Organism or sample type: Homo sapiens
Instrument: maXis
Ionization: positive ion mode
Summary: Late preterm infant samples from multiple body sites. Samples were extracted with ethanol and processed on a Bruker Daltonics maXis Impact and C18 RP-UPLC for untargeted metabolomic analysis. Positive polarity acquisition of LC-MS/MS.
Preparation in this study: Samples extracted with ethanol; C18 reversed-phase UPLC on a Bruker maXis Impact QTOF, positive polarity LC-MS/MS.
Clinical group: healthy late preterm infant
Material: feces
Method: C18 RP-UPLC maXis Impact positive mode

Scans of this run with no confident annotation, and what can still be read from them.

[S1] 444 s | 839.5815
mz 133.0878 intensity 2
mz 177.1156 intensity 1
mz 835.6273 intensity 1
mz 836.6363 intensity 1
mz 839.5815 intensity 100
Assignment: Ion formula probably C41H84NaO15+. A better scan would help confirm this.

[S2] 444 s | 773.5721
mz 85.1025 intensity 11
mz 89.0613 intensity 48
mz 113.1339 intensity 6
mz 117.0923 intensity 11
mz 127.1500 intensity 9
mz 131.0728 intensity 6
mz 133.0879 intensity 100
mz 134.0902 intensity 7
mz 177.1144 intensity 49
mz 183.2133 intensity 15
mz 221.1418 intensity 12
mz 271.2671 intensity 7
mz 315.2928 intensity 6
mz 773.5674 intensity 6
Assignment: Small ions: 127.1500 C9H19+, 113.1339 C8H17+, 89.0613 C4H9O2+, 85.1025 C6H13+. Often a marker: 89.0613 (polyethylene glycol unit); isomers are possible. No confident formula. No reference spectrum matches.

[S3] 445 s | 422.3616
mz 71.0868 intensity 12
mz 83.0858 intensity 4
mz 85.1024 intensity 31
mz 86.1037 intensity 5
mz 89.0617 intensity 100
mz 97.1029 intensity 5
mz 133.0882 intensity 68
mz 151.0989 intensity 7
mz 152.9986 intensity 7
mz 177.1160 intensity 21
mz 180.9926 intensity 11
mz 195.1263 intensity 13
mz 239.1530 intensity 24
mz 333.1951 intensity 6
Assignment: Small ions: 97.1029 C7H13+, 89.0617 C4H9O2+, 85.1024 C6H13+, 71.0868 C5H11+. Often a marker: 89.0617 (polyethylene glycol unit); isomers are possible. No confident formula. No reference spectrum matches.

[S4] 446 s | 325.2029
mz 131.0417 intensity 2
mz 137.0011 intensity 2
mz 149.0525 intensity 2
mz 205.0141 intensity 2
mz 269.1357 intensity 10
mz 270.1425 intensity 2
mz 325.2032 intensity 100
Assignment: Likely formula C16H30O5 ([M+Na]+, ion C16H30NaO5+). This ion alone may not settle the call.
Peaks:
- 269.1357 = C12H22NaO5+ loss of C4H8
- 325.2032 = C16H30NaO5+ precursor

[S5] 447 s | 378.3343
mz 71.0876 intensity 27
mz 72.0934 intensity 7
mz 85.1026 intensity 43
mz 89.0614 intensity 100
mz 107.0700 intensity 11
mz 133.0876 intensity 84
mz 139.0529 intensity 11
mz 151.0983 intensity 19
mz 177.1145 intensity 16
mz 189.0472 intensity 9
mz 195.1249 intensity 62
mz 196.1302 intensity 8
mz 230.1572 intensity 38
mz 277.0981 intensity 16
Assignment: Small ions: 107.0700 C4H11O3+, 89.0614 C4H9O2+, 85.1026 C6H13+. Often a marker: 89.0614 (polyethylene glycol unit); isomers are possible. No confident formula. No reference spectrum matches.

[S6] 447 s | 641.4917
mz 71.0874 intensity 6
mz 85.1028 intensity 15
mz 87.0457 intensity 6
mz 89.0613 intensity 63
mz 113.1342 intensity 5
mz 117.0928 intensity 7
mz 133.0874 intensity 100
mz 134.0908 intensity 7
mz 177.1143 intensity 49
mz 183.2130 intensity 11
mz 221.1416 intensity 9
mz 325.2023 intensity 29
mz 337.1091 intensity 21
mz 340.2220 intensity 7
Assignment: Likely formula C33H68O11 ([M+H]+, ion C33H69O11+). Class: Organooxygen compounds. A better scan would help confirm this.
Peaks:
- 71.0874 = C5H11+
- 85.1028 = C6H13+
- 87.0457 = C4H7O2+
- 89.0613 = C4H9O2+
- 113.1342 = C8H17+
- 117.0928 = C6H13O2+
- 133.0874 = C6H13O3+
- 177.1143 = C8H17O4+
- 183.2130 = C13H27+
- 325.2023 = C18H29O5+
Chance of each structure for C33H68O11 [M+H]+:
- C13-Alcohol-10-ethoxylate, CCCCCCCCCCCCCOCCOCCOCCOCCOCCOCCOCCOCCOCCOCCO (0.27)
- none of these (0.73)

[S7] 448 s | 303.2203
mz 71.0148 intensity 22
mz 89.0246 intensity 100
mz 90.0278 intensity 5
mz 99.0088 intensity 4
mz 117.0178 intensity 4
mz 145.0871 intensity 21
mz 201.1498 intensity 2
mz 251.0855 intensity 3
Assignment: [M+H]+ of C16H30O5; best candidate, uncertain: dibutyl 2-butoxybutanedioate, CCCCOC(=O)CC(OCCCC)C(=O)OCCCC. A better scan would help confirm this.
Peaks:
- 71.0148 = C3H3O2+
- 89.0246 = C3H5O3+
- 99.0088 = C4H3O3+
- 117.0178 = C4H5O4+
- 145.0871 = C7H13O3+
Chance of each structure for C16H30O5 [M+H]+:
- dibutyl 2-butoxybutanedioate, CCCCOC(=O)CC(OCCCC)C(=O)OCCCC (0.52)
- bis(2-methylpropyl) 2-(2-methylpropoxy)butanedioate, CC(C)COC(=O)CC(OCC(C)C)C(=O)OCC(C)C (0.08)
- none of these (0.40)

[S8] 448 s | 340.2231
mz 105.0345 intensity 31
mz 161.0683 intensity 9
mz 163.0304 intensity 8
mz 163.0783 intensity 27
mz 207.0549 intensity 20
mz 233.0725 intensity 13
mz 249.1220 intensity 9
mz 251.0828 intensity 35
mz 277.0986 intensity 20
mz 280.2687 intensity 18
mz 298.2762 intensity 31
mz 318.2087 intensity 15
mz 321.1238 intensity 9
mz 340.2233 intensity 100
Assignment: No confident formula. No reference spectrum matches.

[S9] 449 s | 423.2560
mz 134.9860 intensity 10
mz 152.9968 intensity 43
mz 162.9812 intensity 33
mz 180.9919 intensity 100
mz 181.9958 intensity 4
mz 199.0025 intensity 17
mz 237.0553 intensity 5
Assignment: Likely formula C20H39O7P ([M+H]+, ion C20H40O7P+). A better scan would help confirm this.
Peaks:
- 134.9860 = C3H4O4P+
- 152.9968 = C3H6O5P+
- 162.9812 = C4H4O5P+
- 180.9919 = C4H6O6P+
- 237.0553 = C8H14O6P+
Chance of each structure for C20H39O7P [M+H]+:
- dibutyl 2-dibutoxyphosphorylbutanedioate, CCCCOC(=O)CC(C(=O)OCCCC)P(=O)(OCCCC)OCCCC (0.45)
- none of these (0.55)

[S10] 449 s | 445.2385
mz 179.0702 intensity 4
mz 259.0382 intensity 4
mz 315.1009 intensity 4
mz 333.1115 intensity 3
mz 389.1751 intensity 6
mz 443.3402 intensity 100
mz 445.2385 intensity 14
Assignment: Ion formula probably C20H39NaO7P+. Some main peaks are unassigned, so the spectrum may be mixed.

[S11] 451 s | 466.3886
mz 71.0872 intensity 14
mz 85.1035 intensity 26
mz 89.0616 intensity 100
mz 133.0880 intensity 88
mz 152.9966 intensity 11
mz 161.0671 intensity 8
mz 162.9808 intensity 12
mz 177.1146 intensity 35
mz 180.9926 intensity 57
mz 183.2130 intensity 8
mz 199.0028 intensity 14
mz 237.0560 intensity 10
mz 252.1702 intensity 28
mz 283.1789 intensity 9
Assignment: Small ions: 89.0616 C4H9O2+, 71.0872 C5H11+. Often a marker: 89.0616 (polyethylene glycol unit); isomers are possible. No confident formula. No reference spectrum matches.

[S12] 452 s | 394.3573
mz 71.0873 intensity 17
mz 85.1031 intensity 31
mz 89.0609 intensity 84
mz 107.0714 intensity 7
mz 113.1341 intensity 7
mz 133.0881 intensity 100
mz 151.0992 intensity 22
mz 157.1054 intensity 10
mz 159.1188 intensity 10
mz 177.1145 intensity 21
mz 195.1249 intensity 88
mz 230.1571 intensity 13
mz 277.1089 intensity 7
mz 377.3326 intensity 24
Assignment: Composition C21H48NO5+; not identified further. Class: Organooxygen compounds.
Peaks:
- 71.0873 = C5H11+
- 85.1031 = C6H13+
- 107.0714 = C4H11O3+
- 113.1341 = C8H17+
- 159.1188 = C12H15+
- 195.1249 = C8H19O5+

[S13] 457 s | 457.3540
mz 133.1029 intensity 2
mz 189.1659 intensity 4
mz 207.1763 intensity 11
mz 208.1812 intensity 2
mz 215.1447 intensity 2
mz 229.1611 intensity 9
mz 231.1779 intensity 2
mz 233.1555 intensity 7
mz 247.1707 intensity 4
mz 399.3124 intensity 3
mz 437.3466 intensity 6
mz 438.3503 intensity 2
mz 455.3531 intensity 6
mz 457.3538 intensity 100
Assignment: Ion formula probably C24H50NaO6+. This ion alone may not settle the call.

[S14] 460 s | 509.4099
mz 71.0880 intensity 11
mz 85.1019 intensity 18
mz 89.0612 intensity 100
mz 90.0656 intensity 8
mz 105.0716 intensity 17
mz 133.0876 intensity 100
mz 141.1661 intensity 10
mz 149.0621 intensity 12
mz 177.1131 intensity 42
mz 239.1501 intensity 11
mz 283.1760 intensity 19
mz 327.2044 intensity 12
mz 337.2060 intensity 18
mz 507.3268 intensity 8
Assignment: Likely formula C27H56O8 ([M+H]+, ion C27H57O8+). Class: Organooxygen compounds. A better scan would help confirm this.
Peaks:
- 85.1019 = C6H13+
- 105.0716 = C8H9+
- 239.1501 = C10H23O6+
- 283.1760 = C12H27O7+
- 327.2044 = C14H31O8+
Chance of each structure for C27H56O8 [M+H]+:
- CCCCCCCCCCCCCOCCOCCOCCOCCOCCOCCOCCO (0.10)
- CC(C)CCCCCCCCCCOCCOCCOCCOCCOCCOCCOCCO (0.08)
- none of these (0.82)

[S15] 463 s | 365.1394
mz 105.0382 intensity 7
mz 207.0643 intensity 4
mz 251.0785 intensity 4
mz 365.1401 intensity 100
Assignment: Ion formula probably C20H22NaO5+. A better scan would help confirm this.

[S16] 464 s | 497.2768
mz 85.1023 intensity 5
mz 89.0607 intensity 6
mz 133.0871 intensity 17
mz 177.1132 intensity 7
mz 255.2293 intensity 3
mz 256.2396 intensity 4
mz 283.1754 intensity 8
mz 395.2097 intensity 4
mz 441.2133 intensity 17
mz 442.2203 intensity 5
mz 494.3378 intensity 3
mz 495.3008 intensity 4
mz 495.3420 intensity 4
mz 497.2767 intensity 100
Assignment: Ion formula probably C24H42NaO9+. A better scan would help confirm this.
Peaks:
- 85.1023 = C6H13+
- 89.0607 = C4H9O2+
- 133.0871 = C6H13O3+
- 177.1132 = C8H17O4+
- 283.1754 = C12H27O7+
- 441.2133 = C20H34NaO9+ loss of C4H8
- 497.2767 = C24H42NaO9+ precursor

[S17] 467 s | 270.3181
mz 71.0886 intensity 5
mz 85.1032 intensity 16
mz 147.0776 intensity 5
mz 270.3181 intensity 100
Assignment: Composition C18H40N+; not identified further. Class: Organonitrogen compounds. A better scan would help confirm this.
Peaks:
- 85.1032 = C6H13+
- 270.3181 = C18H40N+ precursor

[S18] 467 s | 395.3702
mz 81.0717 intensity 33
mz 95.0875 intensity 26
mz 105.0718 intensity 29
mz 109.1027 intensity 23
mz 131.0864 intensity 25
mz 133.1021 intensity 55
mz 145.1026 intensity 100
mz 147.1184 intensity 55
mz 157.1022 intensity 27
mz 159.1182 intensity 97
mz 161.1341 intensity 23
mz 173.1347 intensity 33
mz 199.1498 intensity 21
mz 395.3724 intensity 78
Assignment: Likely formula C29H50O2 ([M+H-2H2O]+, ion C29H47+). Class: Steroids and steroid derivatives.
Peaks:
- 81.0717 = C6H9+
- 95.0875 = C7H11+
- 105.0718 = C8H9+
- 109.1027 = C8H13+
- 131.0864 = C10H11+
- 133.1021 = C10H13+
- 145.1026 = C11H13+
- 147.1184 = C11H15+
- 157.1022 = C12H13+
- 159.1182 = C12H15+
- 161.1341 = C12H17+
- 173.1347 = C13H17+
- 199.1498 = C15H19+
- 395.3724 = C29H47+ precursor

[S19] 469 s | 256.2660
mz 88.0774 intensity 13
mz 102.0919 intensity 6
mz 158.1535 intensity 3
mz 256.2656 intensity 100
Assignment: Likely formula C16H33NO ([M+H]+, ion C16H34NO+).
Peaks:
- 88.0774 = C4H10NO+
- 102.0919 = C5H12NO+
- 158.1535 = C9H20NO+ loss of C7H14
- 256.2656 = C16H34NO+ precursor
Chance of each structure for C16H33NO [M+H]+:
- N-heptyl-7-methyloctanamide, CCCCCCCNC(=O)CCCCCC(C)C (0.30)
- Palmitamide, CCCCCCCCCCCCCCCC(N)=O (0.13)
- N-(12-methyltridecyl)acetamide, CC(=O)NCCCCCCCCCCCC(C)C (0.07)
- N-dodecylbutanamide, CCCCCCCCCCCCNC(=O)CCC (0.05)
- none of these (0.45)

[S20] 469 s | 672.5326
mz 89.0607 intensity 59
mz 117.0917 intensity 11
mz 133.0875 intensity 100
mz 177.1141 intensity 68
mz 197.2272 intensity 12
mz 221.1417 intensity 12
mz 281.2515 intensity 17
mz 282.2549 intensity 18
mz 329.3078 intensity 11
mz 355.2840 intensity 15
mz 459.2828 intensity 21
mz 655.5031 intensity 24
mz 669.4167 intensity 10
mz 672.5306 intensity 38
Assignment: Ion formula probably C34H74NO11+. A better scan would help confirm this.
Peaks:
- 89.0607 = C4H9O2+
- 117.0917 = C6H13O2+
- 133.0875 = C6H13O3+
- 177.1141 = C8H17O4+
- 197.2272 = C14H29+
- 281.2515 = C18H33O2+
- 329.3078 = C20H41O3+
- 355.2840 = C21H39O4+
- 459.2828 = C20H43O11+
- 655.5031 = C34H71O11+ loss of NH3
- 672.5306 = C34H74NO11+ precursor
Chance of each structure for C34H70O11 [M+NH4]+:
- CCCCCCCCCCCCCCOCCOCCOCCOCCOCCOCCOCCOCCOCCOCCO (0.25)
- CCCCCCCCOCCOCCOCCOCCOCCOCCOCCOCCOCCOCCOCCCCCC (0.10)
- CCCCCCCOCCOCCOCCOCCOCCOCCOCCOCCOCCOCCOCCCCCCC (0.03)
- none of these (0.62)

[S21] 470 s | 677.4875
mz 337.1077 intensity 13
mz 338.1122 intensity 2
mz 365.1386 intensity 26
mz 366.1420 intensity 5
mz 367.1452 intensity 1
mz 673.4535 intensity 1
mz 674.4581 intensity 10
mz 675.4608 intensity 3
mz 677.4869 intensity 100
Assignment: Ion formula probably C34H70NaO11+. This ion alone may not settle the call.

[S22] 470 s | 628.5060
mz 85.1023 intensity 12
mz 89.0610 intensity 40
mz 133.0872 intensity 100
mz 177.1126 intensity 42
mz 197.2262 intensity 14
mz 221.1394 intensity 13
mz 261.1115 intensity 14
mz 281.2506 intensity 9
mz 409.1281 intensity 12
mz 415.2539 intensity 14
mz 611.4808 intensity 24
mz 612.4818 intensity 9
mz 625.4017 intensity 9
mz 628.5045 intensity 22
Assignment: Ion formula probably C32H70NO10+. A better scan would help confirm this.
Peaks:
- 85.1023 = C6H13+
- 89.0610 = C4H9O2+
- 133.0872 = C6H13O3+
- 177.1126 = C8H17O4+
- 197.2262 = C14H29+
- 221.1394 = C10H21O5+
- 281.2506 = C18H33O2+
- 415.2539 = C18H39O10+
- 611.4808 = C32H67O10+ loss of NH3
- 628.5045 = C32H70NO10+ precursor
Chance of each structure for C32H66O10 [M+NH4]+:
- CCCCCCCCCCCCCCOCCOCCOCCOCCOCCOCCOCCOCCOCCO (0.30)
- CCCCCCCCOCCOCCOCCOCCOCCOCCOCCOCCOCCOCCCCCC (0.04)
- CCCCCCCOCCOCCOCCOCCOCCOCCOCCOCCOCCOCCCCCCC (0.03)
- none of these (0.63)

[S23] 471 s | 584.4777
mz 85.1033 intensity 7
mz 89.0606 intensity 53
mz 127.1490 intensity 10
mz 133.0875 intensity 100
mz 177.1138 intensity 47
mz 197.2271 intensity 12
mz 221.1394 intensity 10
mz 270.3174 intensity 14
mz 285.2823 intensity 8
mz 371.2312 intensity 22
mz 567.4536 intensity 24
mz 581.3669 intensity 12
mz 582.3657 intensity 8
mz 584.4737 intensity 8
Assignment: Likely formula C30H62O9 ([M+NH4]+, ion C30H66NO9+). A better scan would help confirm this.
Peaks:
- 85.1033 = C6H13+
- 89.0606 = C4H9O2+
- 127.1490 = C9H19+
- 133.0875 = C6H13O3+
- 177.1138 = C8H17O4+
- 197.2271 = C14H29+
- 221.1394 = C10H21O5+
- 270.3174 = C18H40N+
- 285.2823 = C18H37O2+
- 371.2312 = C16H35O9+
- 567.4536 = C30H63O9+ loss of NH3
- 584.4737 = C30H66NO9+ precursor
Chance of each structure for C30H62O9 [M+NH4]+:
- CCCCCCCCCCCCCCOCCOCCOCCOCCOCCOCCOCCOCCO (0.42)
- none of these (0.58)

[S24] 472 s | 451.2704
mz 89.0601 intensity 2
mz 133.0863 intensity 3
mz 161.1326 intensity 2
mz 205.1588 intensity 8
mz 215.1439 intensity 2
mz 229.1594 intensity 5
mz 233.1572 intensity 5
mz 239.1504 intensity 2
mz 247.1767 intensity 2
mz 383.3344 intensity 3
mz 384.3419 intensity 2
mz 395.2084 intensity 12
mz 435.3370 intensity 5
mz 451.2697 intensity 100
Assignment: Ion formula probably C23H40NaO7+. This ion alone may not settle the call.
Peaks:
- 89.0601 = C4H9O2+
- 133.0863 = C6H13O3+
- 161.1326 = C12H17+
- 215.1439 = C15H19O+
- 239.1504 = C10H23O6+
- 395.2084 = C19H32NaO7+ loss of C4H8
- 451.2697 = C23H40NaO7+ precursor

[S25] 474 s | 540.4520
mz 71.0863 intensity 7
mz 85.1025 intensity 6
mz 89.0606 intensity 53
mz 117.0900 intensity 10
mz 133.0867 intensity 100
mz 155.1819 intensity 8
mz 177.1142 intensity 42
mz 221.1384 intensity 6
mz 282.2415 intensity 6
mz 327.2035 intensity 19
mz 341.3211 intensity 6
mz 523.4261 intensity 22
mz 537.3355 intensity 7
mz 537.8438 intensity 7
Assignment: [M+NH4]+ of C28H58O8; a weak lead is CCCCCCCCCCCCCCOCCOCCOCCOCCOCCOCCOCCO or something close to it. A better scan would help confirm this.
Peaks:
- 71.0863 = C5H11+
- 85.1025 = C6H13+
- 117.0900 = C6H13O2+
- 282.2415 = C17H32NO2+
- 327.2035 = C14H31O8+
- 523.4261 = C28H59O8+ loss of NH3
Chance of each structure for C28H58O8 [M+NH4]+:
- CCCCCCCCCCCCCCOCCOCCOCCOCCOCCOCCOCCO (0.60)
- none of these (0.40)

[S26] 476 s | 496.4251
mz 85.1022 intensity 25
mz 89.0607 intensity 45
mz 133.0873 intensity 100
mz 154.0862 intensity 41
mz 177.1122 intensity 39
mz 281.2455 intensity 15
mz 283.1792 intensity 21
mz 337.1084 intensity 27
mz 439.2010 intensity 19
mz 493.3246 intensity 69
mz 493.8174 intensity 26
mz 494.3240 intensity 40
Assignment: Ion formula probably C26H58NO7+. A better scan would help confirm this.
Peaks:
- 85.1022 = C6H13+
- 154.0862 = C8H12NO2+
- 283.1792 = C12H27O7+

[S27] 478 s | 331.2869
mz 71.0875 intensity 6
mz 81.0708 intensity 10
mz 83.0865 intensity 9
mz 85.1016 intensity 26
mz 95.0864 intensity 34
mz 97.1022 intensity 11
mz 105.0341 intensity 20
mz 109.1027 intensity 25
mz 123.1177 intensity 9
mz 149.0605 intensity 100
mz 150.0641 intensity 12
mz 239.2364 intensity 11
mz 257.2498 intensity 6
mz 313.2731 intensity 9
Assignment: Ion formula probably C19H39O4+. A better scan would help confirm this.

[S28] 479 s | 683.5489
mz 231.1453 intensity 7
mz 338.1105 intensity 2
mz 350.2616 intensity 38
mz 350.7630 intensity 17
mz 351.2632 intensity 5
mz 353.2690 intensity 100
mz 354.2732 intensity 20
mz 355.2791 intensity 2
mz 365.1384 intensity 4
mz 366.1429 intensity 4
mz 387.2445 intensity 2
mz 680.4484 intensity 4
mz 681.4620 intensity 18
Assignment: Composition C38H76NaO8+; not identified further. A better scan would help confirm this.

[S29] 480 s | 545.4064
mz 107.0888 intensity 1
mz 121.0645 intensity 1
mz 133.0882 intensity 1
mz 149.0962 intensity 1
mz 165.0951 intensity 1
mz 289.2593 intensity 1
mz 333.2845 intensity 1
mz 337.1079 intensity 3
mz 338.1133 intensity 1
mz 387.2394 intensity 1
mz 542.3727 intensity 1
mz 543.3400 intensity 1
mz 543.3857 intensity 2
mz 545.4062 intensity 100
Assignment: Ion formula probably C28H58NaO8+. This ion alone may not settle the call.
